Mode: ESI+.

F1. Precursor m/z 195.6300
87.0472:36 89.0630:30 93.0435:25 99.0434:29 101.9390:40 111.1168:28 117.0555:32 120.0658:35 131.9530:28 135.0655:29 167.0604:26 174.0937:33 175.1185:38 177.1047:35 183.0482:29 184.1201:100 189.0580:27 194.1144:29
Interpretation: No formula scored well. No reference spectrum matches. RT 3.7 min.

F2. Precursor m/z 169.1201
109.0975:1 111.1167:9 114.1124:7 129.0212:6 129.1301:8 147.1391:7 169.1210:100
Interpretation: No formula scored well. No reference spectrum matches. RT 3.7 min.

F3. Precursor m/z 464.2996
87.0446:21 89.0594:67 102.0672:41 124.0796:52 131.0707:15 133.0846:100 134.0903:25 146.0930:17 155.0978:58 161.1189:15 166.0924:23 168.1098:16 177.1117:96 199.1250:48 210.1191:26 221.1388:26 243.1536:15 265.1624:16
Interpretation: Fragments with one fitting formula: 89.0594 C4H9O2+, 87.0446 C4H7O2+. No formula scored well. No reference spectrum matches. RT 3.8 min.

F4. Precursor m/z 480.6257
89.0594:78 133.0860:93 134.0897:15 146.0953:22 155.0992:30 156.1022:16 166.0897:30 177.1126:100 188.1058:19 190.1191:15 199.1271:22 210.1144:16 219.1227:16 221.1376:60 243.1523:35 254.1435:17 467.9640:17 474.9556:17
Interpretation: Fragments with one fitting formula: 89.0594 C4H9O2+. No formula scored well. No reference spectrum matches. RT 3.8 min.

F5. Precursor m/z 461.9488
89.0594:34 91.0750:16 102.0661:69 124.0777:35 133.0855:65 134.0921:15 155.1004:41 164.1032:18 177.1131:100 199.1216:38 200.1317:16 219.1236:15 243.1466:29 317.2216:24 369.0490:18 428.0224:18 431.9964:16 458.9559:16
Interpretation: Fragments with one fitting formula: 91.0750 C4H11O2+, 89.0594 C4H9O2+. No formula scored well. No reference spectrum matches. RT 3.8 min.

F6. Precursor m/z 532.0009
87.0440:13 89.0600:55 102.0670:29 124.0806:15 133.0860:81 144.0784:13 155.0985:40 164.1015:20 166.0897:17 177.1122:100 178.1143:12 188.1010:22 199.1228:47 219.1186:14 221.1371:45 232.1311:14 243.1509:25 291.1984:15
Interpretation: Fragments with one fitting formula: 89.0600 C4H9O2+, 87.0440 C4H7O2+. No formula scored well. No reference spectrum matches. RT 3.9 min.

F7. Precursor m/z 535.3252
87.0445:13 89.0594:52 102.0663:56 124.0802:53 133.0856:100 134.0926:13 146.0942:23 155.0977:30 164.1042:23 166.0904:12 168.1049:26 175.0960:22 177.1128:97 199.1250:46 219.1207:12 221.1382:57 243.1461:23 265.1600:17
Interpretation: Fragments with one fitting formula: 89.0594 C4H9O2+, 87.0445 C4H7O2+. No formula scored well. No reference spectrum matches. RT 3.9 min.

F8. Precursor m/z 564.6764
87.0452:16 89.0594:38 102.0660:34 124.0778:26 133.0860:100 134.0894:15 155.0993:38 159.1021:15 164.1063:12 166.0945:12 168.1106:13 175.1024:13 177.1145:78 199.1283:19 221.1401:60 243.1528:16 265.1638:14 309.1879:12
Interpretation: Fragments with one fitting formula: 89.0594 C4H9O2+, 87.0452 C4H7O2+. No formula scored well. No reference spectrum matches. RT 4.0 min.

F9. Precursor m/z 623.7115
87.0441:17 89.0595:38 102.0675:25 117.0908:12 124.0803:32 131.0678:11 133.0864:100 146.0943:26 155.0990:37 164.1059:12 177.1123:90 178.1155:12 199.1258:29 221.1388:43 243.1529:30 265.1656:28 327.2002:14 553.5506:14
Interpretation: Fragments with one fitting formula: 89.0595 C4H9O2+, 87.0441 C4H7O2+. No formula scored well. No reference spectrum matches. RT 4.0 min.

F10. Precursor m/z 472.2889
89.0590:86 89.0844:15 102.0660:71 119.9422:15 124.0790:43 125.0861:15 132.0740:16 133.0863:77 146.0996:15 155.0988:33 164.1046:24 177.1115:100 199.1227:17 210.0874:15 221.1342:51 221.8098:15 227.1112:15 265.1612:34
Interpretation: Fragments with one fitting formula: 89.0590 C4H9O2+. No formula scored well. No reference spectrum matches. RT 4.1 min.

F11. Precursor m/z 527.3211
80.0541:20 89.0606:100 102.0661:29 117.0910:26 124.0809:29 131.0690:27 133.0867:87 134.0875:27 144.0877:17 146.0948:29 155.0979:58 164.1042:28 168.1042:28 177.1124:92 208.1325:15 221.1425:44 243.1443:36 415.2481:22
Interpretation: Tentative composition C28H47O9+. RT 4.1 min.
Peaks: 415.2481 C25H35O5+ | 177.1124 C8H17O4+ | 133.0867 C6H13O3+ | 131.0690 C6H11O3+ | 117.0910 C6H13O2+ | 89.0606 C4H9O2+

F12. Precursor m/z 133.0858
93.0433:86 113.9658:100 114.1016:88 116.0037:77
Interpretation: The ion is C6H13O3+. Much of the strong signal is not assigned to this ion. RT 4.4 min.

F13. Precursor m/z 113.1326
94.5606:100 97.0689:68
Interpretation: Tentative composition C8H17+. May be an in-source fragment. Much of the strong signal is not assigned to this ion. RT 4.6 min.

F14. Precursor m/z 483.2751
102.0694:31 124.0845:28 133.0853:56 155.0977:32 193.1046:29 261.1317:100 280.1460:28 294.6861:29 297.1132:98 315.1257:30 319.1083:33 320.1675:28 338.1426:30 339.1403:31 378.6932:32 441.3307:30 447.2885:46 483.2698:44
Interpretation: No formula scored well. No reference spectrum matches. RT 4.7 min.

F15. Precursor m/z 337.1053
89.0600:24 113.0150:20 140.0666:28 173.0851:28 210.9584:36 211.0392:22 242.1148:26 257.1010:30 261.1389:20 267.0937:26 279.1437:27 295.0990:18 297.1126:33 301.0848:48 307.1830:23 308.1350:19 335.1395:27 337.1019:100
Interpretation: Mass differences fit 2 H2O to 301.0848. Fragments with one fitting formula: 89.0600 C4H9O2+. No formula scored well. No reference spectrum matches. RT 4.8 min.

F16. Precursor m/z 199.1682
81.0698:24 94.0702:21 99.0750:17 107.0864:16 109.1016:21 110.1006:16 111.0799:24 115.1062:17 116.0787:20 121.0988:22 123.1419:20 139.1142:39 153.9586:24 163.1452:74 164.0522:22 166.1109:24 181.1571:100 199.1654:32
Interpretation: C12H23O2+; most likely C12H22O2 as [M+H]+. No structure assigned. RT 4.9 min.

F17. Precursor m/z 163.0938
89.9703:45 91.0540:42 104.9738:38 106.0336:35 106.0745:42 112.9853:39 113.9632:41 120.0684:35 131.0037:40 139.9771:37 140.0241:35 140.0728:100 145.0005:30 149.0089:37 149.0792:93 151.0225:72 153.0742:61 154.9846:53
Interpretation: No formula scored well. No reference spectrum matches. RT 5.0 min.

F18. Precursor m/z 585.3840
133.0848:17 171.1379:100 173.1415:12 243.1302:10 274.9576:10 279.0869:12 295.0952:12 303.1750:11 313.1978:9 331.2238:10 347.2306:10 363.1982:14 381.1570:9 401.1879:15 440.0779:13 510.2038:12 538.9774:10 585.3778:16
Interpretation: Tentative composition C28H57O12+. RT 5.2 min.
Ranked candidates for C28H56O12 [M+H]+: 0.08 CCCCCCCC(=O)OCCOCCOCCOCCOCCOCCOCCOCCOCCOCCO | 0.05 CCCCC(CC)C(=O)OCCOCCOCCOCCOCCOCCOCCOCCOCCOCCO | 0.87 not listed
Peaks: 585.3778 C28H57O12+ (precursor) | 303.1750 C22H23O+ | 279.0869 C14H15O6+ | 171.1379 C10H19O2+ | 133.0848 C6H13O3+

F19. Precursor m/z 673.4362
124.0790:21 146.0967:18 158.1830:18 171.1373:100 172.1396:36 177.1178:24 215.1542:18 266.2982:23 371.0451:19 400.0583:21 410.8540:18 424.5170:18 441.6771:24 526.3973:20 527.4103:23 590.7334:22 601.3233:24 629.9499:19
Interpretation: Fragments with one fitting formula: 146.0967 C10H12N+. No formula scored well. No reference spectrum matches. RT 5.2 min.

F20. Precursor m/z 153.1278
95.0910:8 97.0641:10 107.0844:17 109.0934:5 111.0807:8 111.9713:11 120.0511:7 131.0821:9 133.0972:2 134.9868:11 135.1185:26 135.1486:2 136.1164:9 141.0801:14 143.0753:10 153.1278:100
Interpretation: C10H17O+; most likely C10H16O as [M+H]+. No structure assigned. RT 5.2 min.

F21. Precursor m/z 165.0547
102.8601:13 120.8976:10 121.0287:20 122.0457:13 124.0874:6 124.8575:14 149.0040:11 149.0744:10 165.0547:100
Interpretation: Tentative composition C9H9O3+. RT 5.4 min.

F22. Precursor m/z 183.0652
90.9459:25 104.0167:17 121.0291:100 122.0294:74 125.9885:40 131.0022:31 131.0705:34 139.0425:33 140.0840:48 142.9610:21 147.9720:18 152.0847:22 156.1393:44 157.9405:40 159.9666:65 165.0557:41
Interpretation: C9H11O4+; most likely C9H10O4 as [M+H]+. No structure assigned. Much of the strong signal is not assigned to this ion. RT 5.4 min.

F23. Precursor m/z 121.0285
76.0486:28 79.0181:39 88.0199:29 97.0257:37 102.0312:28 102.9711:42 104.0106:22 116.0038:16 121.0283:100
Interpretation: Tentative composition C7H5O2+. May be an in-source fragment. RT 5.4 min.

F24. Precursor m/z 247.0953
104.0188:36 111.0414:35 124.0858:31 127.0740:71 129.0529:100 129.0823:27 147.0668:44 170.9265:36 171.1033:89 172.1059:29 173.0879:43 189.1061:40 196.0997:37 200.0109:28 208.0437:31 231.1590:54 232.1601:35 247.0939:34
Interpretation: Tentative composition C14H15O4+. Another ion of the same compound would help confirm this. Much of the strong signal is not assigned to this ion. RT 5.5 min.

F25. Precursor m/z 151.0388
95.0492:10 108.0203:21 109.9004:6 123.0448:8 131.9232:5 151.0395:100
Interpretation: C8H7O3+; most likely C8H6O3 as [M+H]+. No structure assigned. RT 5.6 min.
Ranked candidates for C8H6O3 [M+H]+: 0.28 Cc1cc(O)c2c(c1C=O)O2 | 0.08 4-methoxy-6-oxabicyclo[3.2.1]octa-1(8),2,4-trien-7-one, COc1ccc2cc1OC2=O | 0.07 Cc1c(O)cc(C=O)c2c1O2 | 0.04 COc1c2ccc(C=O)c1O2 | 0.53 not listed
Peaks: 151.0395 C8H7O3+ (precursor) | 123.0448 C7H7O2+ loss of CO | 95.0492 C6H7O+ loss of C2O2

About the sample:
Source given for the study: Homo sapiens
Mass spectrometer: maXis
Material: personal beauty product
Method: UPLC-Q-TOF maXis positive mode
Title: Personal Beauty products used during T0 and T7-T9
